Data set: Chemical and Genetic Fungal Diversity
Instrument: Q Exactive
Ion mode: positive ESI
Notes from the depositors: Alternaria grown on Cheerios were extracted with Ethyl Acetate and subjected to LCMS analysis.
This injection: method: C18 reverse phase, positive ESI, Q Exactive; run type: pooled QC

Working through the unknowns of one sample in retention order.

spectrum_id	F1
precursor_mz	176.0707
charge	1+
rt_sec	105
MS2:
m/z 161.0596 (5141), m/z 160.0753 (1716),
m/z 160.0390 (1743) <C9H6NO2+ loss of CH4>, m/z 155.9748 (984),
m/z 151.0753 (1131), m/z 150.0912 (2428),
m/z 149.0595 (1093) <C9H9O2+ loss of HCN>, m/z 146.9613 (698),
m/z 137.0597 (1673) <C8H9O2+ loss of C2HN>, m/z 136.0756 (1038),
m/z 135.0440 (1306) <C8H7O2+ loss of C2H3N>, m/z 133.1012 (737),
m/z 133.0647 (3518) <C9H9O+ loss of HNCO>, m/z 128.9507 (726),
m/z 121.0647 (708) <C8H9O+ loss of C2HNO>, m/z 119.0855 (555),
m/z 119.0491 (9999) <C8H7O+ loss of C2H3NO>, m/z 107.0491 (926) <C7H7O+ loss of C3H3NO>,
m/z 106.0651 (702) <C7H8N+ loss of C3H2O2>, m/z 105.0699 (2485) <C8H9+ loss of C2HNO2>,
m/z 95.0490 (1637) <C6H7O+ loss of C4H3NO>, m/z 93.0699 (602) <C7H9+ loss of C3HNO2>,
m/z 91.0542 (2408) <C7H7+ loss of C3H3NO2>, m/z 88.0216 (696),
m/z 81.0698 (687), m/z 79.0542 (666) <C6H7+ loss of C4H3NO2>,
m/z 69.0336 (555) <C4H5O+>, m/z 58.0654 (4155)
$$$$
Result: Ion formula probably C10H10NO2+.

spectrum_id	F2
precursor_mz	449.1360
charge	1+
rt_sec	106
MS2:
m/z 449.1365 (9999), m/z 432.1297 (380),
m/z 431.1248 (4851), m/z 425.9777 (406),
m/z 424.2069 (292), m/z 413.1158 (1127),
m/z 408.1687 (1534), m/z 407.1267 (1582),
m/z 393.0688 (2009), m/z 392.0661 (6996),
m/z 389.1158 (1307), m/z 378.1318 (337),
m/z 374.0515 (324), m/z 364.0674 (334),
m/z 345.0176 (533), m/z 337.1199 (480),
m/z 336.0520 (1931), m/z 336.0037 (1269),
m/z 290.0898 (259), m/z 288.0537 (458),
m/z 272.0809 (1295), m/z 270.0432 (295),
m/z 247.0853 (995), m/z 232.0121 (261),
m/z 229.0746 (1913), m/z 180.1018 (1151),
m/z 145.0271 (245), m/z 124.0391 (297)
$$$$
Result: Losses from the precursor: H2O to 431.1248, 2 H2O to 413.1158, C2H2O to 407.1267, C2H4O2 to 389.1158.

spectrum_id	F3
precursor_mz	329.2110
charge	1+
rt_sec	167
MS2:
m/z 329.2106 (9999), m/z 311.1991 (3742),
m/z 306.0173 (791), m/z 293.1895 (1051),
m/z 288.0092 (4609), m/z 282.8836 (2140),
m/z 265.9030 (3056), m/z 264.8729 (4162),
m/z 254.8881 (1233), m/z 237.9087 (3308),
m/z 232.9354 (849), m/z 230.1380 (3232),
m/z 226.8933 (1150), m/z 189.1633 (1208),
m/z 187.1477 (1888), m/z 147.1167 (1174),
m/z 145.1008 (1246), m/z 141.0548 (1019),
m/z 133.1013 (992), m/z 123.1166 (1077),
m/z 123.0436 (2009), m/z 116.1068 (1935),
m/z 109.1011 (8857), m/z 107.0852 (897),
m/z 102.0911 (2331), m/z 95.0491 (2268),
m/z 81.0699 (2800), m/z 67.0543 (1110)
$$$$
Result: Ion formula C21H29O3+; adduct and structure open.

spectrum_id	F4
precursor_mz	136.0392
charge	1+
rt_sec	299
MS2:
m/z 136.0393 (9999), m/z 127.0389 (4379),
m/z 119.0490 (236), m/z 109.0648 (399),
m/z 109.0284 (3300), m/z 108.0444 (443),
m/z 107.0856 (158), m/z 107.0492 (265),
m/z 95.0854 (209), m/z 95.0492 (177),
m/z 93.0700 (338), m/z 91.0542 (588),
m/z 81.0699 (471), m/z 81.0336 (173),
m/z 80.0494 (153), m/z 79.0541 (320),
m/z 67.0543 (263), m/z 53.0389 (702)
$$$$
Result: Ion formula C7H6NO2+; adduct and structure open.

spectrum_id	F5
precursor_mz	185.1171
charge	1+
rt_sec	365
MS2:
m/z 185.1173 (5224) <C10H17O3+ precursor>, m/z 168.0739 (1589),
m/z 167.1067 (5268) <C10H15O2+ loss of H2O>, m/z 167.0703 (5779),
m/z 166.0863 (1907), m/z 157.0859 (1230) <C8H13O3+ loss of C2H4>,
m/z 149.0962 (1743) <C10H13O+ loss of 2 H2O>, m/z 140.0790 (2538),
m/z 139.1116 (1088) <C9H15O+ loss of CH2O2>, m/z 139.0754 (9999) <C8H11O2+ loss of C2H6O>,
m/z 126.0631 (2136), m/z 125.0597 (8645) <C7H9O2+ loss of C3H8O>,
m/z 124.0475 (1726), m/z 123.1168 (2627) <C9H15+ loss of CH2O3>,
m/z 121.1012 (7917) <C9H13+ loss of CH2O2 + H2O>, m/z 121.0648 (1396) <C8H9O+ loss of C2H8O2>,
m/z 111.0441 (1247) <C6H7O2+ loss of C4H10O>, m/z 102.0914 (3852),
m/z 102.0550 (3193), m/z 97.0648 (1907) <C6H9O+ loss of C4H8O2>,
m/z 95.0855 (1140) <C7H11+ loss of C3H6O3>, m/z 93.0699 (2958) <C7H9+ loss of C3H8O3>,
m/z 85.0284 (1838) <C4H5O2+>, m/z 81.0699 (8314) <C6H9+>,
m/z 79.0542 (1389) <C6H7+>, m/z 72.0808 (1083),
m/z 67.0544 (2588) <C5H7+>, m/z 57.0702 (4091) <C4H9+>
$$$$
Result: Likely formula C10H16O3 ([M+H]+, ion C10H17O3+).

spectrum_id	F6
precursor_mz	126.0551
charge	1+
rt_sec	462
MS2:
m/z 126.0551 (9999) <C6H8NO2+ precursor>, m/z 110.0237 (355) <C5H4NO2+ loss of CH4>,
m/z 109.1012 (770), m/z 109.0649 (1181),
m/z 109.0283 (1130) <C6H5O2+ loss of NH3>, m/z 108.0443 (2193) <C6H6NO+ loss of H2O>,
m/z 107.0852 (297), m/z 107.0494 (283),
m/z 98.0603 (1722) <C5H8NO+ loss of CO>, m/z 97.0284 (507) <C5H5O2+ loss of CH3N>,
m/z 85.0649 (931), m/z 85.0510 (3171),
m/z 85.0285 (841) <C4H5O2+ loss of C2H3N>, m/z 84.0809 (1000),
m/z 84.0444 (1343) <C4H6NO+ loss of C2H2O>, m/z 83.0492 (976) <C5H7O+ loss of HNCO>,
m/z 82.0730 (288), m/z 82.0652 (460) <C5H8N+ loss of CO2>,
m/z 81.0698 (2651), m/z 81.0336 (1313) <C5H5O+ loss of CH3NO>,
m/z 80.0494 (1049) <C5H6N+ loss of CH2O2>, m/z 79.0541 (373),
m/z 71.0492 (832) <C4H7O+ loss of C2HNO>, m/z 70.0652 (1255) <C4H8N+ loss of C2O2>,
m/z 69.0699 (453), m/z 56.0497 (495) <C3H6N+ loss of C3H2O2>,
m/z 55.0546 (1032) <C4H7+ loss of C2HNO2>, m/z 53.0390 (316) <C4H5+ loss of C2H3NO2>
$$$$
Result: Likely formula C6H7NO2 ([M+H]+, ion C6H8NO2+).
Ranked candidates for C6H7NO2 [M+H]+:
  N-Ethylmaleimide, CCN1C(=O)C=CC1=O, p=0.08
  4-Aminocatechol, Nc1ccc(O)c(O)c1, p=0.08
  something else, p=0.84

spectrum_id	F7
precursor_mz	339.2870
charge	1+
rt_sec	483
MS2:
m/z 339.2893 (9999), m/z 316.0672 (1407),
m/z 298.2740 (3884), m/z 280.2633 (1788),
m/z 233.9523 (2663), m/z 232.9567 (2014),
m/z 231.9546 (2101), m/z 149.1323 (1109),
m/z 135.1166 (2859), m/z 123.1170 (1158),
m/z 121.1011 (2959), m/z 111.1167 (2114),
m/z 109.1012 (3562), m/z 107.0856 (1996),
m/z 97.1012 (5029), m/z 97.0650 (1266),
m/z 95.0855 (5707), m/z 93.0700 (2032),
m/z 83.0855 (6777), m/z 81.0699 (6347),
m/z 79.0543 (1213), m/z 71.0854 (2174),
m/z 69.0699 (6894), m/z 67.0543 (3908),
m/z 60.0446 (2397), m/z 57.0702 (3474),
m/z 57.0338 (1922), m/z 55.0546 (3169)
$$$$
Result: Small ions: 135.1166 C10H15+, 123.1170 C9H15+, 121.1011 C9H13+, 111.1167 C8H15+, 109.1012 C8H13+, 107.0856 C8H11+, 97.1012 C7H13+, 97.0650 C6H9O+, 95.0855 C7H11+, 93.0700 C7H9+, 83.0855 C6H11+, 81.0699 C6H9+, 79.0543 C6H7+, 71.0854 C5H11+, 69.0699 C5H9+, 67.0543 C5H7+, 60.0446 C2H6NO+, 57.0702 C4H9+, 57.0338 C3H5O+, 55.0546 C4H7+.

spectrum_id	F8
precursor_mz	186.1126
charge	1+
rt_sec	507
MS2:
m/z 168.1108 (1141), m/z 168.0742 (1604),
m/z 167.1067 (5009), m/z 149.0962 (1583),
m/z 140.0789 (2307), m/z 139.1116 (973),
m/z 139.0755 (1001) <C8H11O2+ loss of CH5NO>, m/z 126.0631 (1617),
m/z 125.0598 (1892) <C7H9O2+ loss of C2H7NO>, m/z 123.1167 (3017),
m/z 123.0805 (1754) <C8H11O+ loss of CH5NO2>, m/z 122.1045 (1725),
m/z 121.1011 (8173), m/z 119.9753 (1246),
m/z 118.9675 (1031), m/z 102.0914 (8051) <C5H12NO+ loss of C4H4O2>,
m/z 102.0550 (7592) <C4H8NO2+ loss of C5H8O>, m/z 95.0856 (1126) <C7H11+ loss of C2H5NO3>,
m/z 93.0699 (2529) <C7H9+ loss of C2H7NO3>, m/z 88.0215 (2351),
m/z 85.0648 (967) <C5H9O+>, m/z 85.0284 (4177) <C4H5O2+>,
m/z 82.0732 (1027), m/z 81.0699 (9999) <C6H9+>,
m/z 79.0543 (1600) <C6H7+>, m/z 70.0652 (991) <C4H8N+>,
m/z 67.0544 (2890) <C5H7+>, m/z 57.0702 (9325) <C4H9+>
$$$$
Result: Likely formula C9H15NO3 ([M+H]+, ion C9H16NO3+).
Ranked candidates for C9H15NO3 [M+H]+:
  CC(=O)CC(=O)NC(=O)CC(C)C (in silico), p=0.07
  2-methyl-N-(3-oxobutanoyl)butanamide, CCC(C)C(=O)NC(=O)CC(C)=O, p=0.06
  N-(3-oxobutanoyl)pentanamide, CCCCC(=O)NC(=O)CC(C)=O, p=0.04
  something else, p=0.83

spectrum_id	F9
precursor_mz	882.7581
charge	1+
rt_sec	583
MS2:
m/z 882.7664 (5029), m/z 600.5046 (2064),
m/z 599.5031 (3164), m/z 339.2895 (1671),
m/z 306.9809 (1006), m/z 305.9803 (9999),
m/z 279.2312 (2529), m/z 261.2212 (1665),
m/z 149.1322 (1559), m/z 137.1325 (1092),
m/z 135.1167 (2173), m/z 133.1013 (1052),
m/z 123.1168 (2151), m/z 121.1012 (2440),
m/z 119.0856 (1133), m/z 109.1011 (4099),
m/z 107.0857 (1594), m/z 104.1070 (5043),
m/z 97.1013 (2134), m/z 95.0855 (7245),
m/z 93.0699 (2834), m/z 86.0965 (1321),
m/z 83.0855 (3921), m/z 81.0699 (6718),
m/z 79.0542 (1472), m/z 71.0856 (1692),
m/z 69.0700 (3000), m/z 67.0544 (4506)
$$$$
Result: Small ions: 149.1322 C11H17+, 137.1325 C10H17+, 135.1167 C10H15+, 133.1013 C10H13+, 123.1168 C9H15+, 121.1012 C9H13+, 119.0856 C9H11+, 109.1011 C8H13+, 107.0857 C8H11+, 104.1070 C5H14NO+, 97.1013 C7H13+, 95.0855 C7H11+, 93.0699 C7H9+, 86.0965 C5H12N+, 83.0855 C6H11+, 81.0699 C6H9+, 79.0542 C6H7+, 71.0856 C5H11+, 69.0700 C5H9+, 67.0544 C5H7+. Possible markers: 104.1070 (choline).

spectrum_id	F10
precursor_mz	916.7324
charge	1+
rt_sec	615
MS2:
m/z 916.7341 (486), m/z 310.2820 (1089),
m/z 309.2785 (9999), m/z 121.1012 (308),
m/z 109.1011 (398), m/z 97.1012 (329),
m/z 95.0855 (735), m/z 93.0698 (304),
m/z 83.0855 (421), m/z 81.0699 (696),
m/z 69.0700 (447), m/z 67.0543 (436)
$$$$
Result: Small ions: 95.0855 C7H11+, 81.0699 C6H9+.

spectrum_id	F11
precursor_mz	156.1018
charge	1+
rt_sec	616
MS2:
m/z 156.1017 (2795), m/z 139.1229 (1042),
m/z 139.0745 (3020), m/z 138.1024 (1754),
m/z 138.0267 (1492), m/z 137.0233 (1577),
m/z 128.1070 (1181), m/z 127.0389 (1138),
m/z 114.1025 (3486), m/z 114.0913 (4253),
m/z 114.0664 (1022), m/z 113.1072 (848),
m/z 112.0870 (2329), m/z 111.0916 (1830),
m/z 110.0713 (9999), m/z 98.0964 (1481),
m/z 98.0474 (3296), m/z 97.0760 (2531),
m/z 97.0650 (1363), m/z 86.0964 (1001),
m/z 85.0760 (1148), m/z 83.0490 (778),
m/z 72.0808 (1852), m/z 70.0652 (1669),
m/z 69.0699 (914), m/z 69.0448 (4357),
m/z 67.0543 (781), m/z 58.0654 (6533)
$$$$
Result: Likely formula C8H13NO2 ([M+H]+, ion C8H14NO2+).

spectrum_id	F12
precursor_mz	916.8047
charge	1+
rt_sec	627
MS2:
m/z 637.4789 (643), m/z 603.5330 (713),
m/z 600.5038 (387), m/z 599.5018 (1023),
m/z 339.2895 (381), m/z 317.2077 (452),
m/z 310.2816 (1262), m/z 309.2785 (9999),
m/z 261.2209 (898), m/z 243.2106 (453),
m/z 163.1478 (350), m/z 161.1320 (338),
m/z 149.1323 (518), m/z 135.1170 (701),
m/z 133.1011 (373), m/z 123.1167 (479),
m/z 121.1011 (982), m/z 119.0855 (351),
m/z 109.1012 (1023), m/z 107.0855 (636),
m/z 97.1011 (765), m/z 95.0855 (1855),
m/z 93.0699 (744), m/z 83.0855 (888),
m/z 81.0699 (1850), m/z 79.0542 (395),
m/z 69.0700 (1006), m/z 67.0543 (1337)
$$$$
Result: Small ions: 149.1323 C11H17+, 135.1170 C10H15+, 121.1011 C9H13+, 109.1012 C8H13+, 107.0855 C8H11+, 97.1011 C7H13+, 95.0855 C7H11+, 93.0699 C7H9+, 83.0855 C6H11+, 81.0699 C6H9+, 69.0700 C5H9+, 67.0543 C5H7+.

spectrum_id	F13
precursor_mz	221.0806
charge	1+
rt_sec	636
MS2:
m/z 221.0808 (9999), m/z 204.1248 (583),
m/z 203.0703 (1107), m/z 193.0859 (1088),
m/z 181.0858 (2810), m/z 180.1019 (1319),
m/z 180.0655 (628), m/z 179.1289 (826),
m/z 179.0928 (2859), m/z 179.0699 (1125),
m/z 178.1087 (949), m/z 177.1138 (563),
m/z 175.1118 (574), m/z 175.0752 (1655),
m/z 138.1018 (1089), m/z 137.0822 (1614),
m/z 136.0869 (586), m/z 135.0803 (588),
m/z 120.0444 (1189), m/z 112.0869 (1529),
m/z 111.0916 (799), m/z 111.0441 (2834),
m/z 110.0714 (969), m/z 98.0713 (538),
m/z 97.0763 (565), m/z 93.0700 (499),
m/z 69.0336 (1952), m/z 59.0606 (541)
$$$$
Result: Possibly a dimer of the ion at 111.0441. Losses from the precursor: H2O to 203.0703, CO to 193.0859, C2H2O to 179.0699, CH2O2 to 175.0752. Small ions: 135.0803 C9H11O+, 112.0869 C5H10N3+, 111.0916 C6H11N2+, 111.0441 C6H7O2+, 110.0714 C5H8N3+, 98.0713 C4H8N3+, 97.0763 C5H9N2+, 93.0700 C7H9+, 69.0336 C4H5O+, 59.0606 C2H7N2+. Possible markers: 110.0714 (histidine immonium).
